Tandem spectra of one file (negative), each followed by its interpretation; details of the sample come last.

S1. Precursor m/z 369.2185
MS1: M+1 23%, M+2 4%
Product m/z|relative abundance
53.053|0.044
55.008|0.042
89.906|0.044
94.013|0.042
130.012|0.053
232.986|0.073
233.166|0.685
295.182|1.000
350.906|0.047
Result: Best ion formula, uncertain: C22H29N2O3-. This scan alone may not settle the call. It comes off at 30.2 min. Collision energy 21.5.
Peak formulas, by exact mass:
295.182 C19H23N2O- (loss of C3H6O2)
233.166 C14H21N2O-

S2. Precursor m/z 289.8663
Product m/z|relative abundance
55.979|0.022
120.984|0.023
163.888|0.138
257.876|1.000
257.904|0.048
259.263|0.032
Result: Reads as inorganic or metal-containing ion. This scan alone may not settle the call. It comes off at 30.1 min. Collision energy 21.5.

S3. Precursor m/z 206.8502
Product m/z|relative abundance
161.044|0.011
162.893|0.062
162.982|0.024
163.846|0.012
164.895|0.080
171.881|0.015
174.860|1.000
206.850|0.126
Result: Reads as inorganic or metal-containing ion. The spectrum may be mixed. It comes off at 30.2 min. Collision energy 21.5.

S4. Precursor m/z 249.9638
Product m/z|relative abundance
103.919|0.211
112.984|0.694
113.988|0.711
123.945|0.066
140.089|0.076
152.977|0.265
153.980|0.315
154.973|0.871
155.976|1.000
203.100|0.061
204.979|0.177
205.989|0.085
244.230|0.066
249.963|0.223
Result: Reads as inorganic or metal-containing ion. The spectrum may be mixed. It comes off at 30.2 min. Collision energy 21.5.

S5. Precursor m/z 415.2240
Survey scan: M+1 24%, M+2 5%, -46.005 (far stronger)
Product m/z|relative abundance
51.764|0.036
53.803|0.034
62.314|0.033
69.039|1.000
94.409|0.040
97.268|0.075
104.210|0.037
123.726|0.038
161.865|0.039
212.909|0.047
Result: Best ion formula, uncertain: C23H31N2O5-. Some main peaks are unassigned, so the spectrum may be mixed. It comes off at 30.1 min. Collision energy 21.5.

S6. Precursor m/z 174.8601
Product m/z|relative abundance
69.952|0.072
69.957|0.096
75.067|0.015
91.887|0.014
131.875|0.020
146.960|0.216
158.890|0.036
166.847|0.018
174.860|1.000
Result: Reads as inorganic or metal-containing ion. It comes off at 30.1 min. Collision energy 21.5.

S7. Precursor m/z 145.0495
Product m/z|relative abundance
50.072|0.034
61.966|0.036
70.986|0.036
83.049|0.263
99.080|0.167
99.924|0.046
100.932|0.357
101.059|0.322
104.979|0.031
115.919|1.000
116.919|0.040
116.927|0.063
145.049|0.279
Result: Reads as inorganic or metal-containing ion. This scan alone may not settle the call. The spectrum may be mixed. It comes off at 30.0 min. Collision energy 21.5.

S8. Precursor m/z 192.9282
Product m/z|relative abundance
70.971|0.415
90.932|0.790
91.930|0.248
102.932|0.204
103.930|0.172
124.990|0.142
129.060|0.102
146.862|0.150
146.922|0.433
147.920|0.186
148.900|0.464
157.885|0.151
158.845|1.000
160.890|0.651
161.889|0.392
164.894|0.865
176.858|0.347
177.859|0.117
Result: Reads as inorganic or metal-containing ion. The spectrum may be mixed. It comes off at 30.1 min. Collision energy 21.5.

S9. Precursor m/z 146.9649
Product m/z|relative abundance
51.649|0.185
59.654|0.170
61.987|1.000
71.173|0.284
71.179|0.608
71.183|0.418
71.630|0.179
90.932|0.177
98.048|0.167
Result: Reads as inorganic or metal-containing ion. This scan alone may not settle the call. It comes off at 30.2 min. Collision energy 21.5.

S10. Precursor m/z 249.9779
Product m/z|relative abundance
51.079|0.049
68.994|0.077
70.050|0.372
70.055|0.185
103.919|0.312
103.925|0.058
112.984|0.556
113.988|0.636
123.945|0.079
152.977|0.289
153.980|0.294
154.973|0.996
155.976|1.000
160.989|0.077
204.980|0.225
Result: Reads as inorganic or metal-containing ion. The spectrum may be mixed. It comes off at 30.2 min. Collision energy 21.5.

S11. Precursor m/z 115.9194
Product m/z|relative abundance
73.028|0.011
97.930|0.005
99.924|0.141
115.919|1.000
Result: Reads as inorganic or metal-containing ion. This scan alone may not settle the call. It comes off at 30.0 min. Collision energy 21.5.

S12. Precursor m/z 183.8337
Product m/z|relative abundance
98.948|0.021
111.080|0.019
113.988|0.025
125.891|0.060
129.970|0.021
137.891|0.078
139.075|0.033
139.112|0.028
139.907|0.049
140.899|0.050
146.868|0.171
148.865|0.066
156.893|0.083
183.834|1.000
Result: Reads as inorganic or metal-containing ion. It comes off at 30.1 min. Collision energy 21.5.

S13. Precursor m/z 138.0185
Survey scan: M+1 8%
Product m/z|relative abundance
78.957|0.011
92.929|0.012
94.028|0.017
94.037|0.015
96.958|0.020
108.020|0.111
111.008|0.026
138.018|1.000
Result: Reads as inorganic or metal-containing ion. This scan alone may not settle the call. It comes off at 30.1 min. Collision energy 21.5.

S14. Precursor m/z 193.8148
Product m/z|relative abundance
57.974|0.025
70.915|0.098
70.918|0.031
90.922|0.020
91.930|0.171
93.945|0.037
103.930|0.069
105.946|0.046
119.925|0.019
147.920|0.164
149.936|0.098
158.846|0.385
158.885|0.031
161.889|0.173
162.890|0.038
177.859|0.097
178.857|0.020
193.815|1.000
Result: Reads as inorganic or metal-containing ion. The spectrum may be mixed. It comes off at 30.1 min. Collision energy 21.5.

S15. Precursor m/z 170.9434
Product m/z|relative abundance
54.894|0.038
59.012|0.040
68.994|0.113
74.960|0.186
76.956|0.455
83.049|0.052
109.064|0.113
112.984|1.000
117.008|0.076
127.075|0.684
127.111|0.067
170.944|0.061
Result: Reads as inorganic or metal-containing ion. The spectrum may be mixed. It comes off at 30.0 min. Collision energy 21.5.

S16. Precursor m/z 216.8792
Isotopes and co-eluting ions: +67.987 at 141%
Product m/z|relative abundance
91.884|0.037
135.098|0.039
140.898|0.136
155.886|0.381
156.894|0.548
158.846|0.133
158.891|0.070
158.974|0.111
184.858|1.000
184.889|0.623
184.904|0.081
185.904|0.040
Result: Reads as inorganic or metal-containing ion. It comes off at 30.0 min. Collision energy 21.5.

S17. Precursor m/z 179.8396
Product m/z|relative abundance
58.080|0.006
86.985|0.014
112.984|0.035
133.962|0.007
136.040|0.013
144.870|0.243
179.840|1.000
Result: Reads as inorganic or metal-containing ion. It comes off at 30.2 min. Collision energy 21.5.

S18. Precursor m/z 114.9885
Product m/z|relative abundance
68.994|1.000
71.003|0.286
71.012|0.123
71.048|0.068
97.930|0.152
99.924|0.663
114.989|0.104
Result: Reads as inorganic or metal-containing ion. This scan alone may not settle the call. The spectrum may be mixed. It comes off at 30.0 min. Collision energy 21.5.

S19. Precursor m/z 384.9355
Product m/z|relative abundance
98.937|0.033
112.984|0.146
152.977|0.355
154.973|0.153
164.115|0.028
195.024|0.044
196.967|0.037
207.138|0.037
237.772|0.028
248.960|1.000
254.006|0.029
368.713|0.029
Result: Reads as inorganic or metal-containing ion. The spectrum may be mixed. It comes off at 30.0 min. Collision energy 21.5.

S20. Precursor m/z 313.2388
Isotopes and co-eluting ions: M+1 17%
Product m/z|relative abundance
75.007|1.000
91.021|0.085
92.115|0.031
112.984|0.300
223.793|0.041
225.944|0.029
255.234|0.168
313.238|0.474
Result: C18H33O4-; most likely C18H34O4 as [M-H]-. No structure assigned. Some main peaks are unassigned, so the spectrum may be mixed. It comes off at 30.1 min. Collision energy 21.5.

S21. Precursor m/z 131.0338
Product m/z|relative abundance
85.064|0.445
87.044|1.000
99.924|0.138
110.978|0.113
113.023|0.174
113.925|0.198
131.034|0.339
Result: Precursor loses CO2 to 87.044. No formula scored well. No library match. The spectrum may be mixed. It comes off at 30.2 min. Collision energy 21.5.

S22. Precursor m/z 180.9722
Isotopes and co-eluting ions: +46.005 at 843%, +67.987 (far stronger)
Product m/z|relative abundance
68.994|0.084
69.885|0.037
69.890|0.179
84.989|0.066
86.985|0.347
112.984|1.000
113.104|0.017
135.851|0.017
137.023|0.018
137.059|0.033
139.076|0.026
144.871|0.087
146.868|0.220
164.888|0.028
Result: Reads as inorganic or metal-containing ion. It comes off at 30.1 min. Collision energy 21.5.

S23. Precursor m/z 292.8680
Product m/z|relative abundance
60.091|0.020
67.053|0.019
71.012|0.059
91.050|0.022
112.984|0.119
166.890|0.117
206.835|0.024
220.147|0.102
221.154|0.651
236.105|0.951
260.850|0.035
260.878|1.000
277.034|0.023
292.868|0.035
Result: Reads as inorganic or metal-containing ion. This scan alone may not settle the call. The spectrum may be mixed. It comes off at 30.2 min. Collision energy 21.5.

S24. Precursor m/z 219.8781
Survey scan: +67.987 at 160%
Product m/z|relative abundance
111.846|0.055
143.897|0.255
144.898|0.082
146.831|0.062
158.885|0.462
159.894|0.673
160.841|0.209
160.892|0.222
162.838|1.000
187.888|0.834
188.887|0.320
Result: Reads as inorganic or metal-containing ion. It comes off at 30.1 min. Collision energy 21.5.

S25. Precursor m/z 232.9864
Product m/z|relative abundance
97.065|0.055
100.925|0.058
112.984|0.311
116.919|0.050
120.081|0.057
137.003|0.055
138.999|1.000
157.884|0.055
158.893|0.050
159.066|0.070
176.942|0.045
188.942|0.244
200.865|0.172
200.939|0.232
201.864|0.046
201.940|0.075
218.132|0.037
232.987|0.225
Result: Reads as inorganic or metal-containing ion. The spectrum may be mixed. It comes off at 30.2 min. Collision energy 21.5.

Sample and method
Sample origin: Solanum lycopersicum
MS platform: Thermo Q Exactive Plus Orbitrap
Extract: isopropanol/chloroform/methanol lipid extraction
Strain: Moneymaker
Method: C30 reversed phase, negative mode
Material: roots
Treatment: hypoxia (48 h waterlogging)
Project: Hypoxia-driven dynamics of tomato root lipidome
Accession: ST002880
